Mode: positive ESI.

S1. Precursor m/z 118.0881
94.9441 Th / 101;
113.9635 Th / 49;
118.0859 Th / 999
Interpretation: Tentative composition C5H12NO2+. Eluted at 11.5 min.

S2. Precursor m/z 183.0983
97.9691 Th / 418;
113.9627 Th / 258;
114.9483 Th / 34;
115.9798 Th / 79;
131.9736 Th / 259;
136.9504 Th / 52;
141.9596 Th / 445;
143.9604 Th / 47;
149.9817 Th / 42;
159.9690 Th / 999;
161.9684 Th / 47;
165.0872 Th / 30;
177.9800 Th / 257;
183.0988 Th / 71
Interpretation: Likely inorganic or metal-containing ion. Eluted at 11.6 min.

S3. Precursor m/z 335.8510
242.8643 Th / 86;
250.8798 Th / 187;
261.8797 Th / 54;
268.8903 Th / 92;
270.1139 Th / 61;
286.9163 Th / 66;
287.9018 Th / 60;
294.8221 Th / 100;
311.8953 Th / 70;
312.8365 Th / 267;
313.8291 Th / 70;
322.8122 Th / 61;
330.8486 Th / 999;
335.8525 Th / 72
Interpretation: Likely inorganic or metal-containing ion. Eluted at 11.3 min.

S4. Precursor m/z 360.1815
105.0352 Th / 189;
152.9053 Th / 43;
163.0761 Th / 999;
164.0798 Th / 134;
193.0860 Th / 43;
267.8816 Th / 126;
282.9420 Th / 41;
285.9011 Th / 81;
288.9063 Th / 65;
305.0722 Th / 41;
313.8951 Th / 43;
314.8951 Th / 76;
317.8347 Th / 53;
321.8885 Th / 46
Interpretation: Tentative composition C20H26NO5+. Eluted at 11.6 min.
Fragment ions: 163.0761 C10H11O2+; 193.0860 C11H13O3+

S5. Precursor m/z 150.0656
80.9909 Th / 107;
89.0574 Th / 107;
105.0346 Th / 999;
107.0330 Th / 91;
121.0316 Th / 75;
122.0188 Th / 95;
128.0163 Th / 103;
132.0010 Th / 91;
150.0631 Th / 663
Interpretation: Tentative composition C7H8N3O+. A better scan would help confirm this. Eluted at 11.6 min.

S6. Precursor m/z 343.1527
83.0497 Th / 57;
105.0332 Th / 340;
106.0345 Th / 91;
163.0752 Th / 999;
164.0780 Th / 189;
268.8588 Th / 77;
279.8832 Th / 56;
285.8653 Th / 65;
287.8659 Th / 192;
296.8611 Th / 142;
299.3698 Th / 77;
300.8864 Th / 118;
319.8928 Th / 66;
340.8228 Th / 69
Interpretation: [M+H]+ of C20H22O5; probably Di(propylene glycol) dibenzoate, CC(COCC(C)OC(=O)c1ccccc1)OC(=O)c1ccccc1 or a near isomer. Likely class: Benzene and substituted derivatives. Eluted at 11.3 min.
Ranked candidates for C20H22O5 [M+H]+: Di(propylene glycol) dibenzoate, CC(COCC(C)OC(=O)c1ccccc1)OC(=O)c1ccccc1 0.43; 2-(2-benzoyloxypropoxy)propyl benzoate, CC(COC(=O)c1ccccc1)OCC(C)OC(=O)c1ccccc1 0.06; 3-(3-benzoyloxypropoxy)propyl benzoate, O=C(OCCCOCCCOC(=O)c1ccccc1)c1ccccc1 0.04; none of these 0.47
Fragment ions: 83.0497 C5H7O+; 105.0332 C7H5O+; 163.0752 C10H11O2+

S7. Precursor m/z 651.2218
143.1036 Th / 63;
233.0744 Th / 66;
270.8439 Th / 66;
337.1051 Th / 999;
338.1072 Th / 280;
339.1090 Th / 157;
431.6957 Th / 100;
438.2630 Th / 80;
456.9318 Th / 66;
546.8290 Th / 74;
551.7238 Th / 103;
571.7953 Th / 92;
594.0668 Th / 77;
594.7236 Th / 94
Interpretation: Composition C36H36NaO10+; not identified further. A better scan would help confirm this. Eluted at 11.5 min.
Fragment ions: 337.1051 C18H18NaO5+

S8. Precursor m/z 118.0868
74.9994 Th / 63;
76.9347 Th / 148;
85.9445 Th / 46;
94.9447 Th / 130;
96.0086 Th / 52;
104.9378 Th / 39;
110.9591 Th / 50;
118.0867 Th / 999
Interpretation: Tentative composition C5H12NO2+. A better scan would help confirm this. Eluted at 11.3 min.

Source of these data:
Species: Homo sapiens
Acquired on: maXis
Study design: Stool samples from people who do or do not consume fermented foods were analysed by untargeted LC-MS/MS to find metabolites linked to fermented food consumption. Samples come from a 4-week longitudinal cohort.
Sample: material: feces
Title: Danone fermentation study
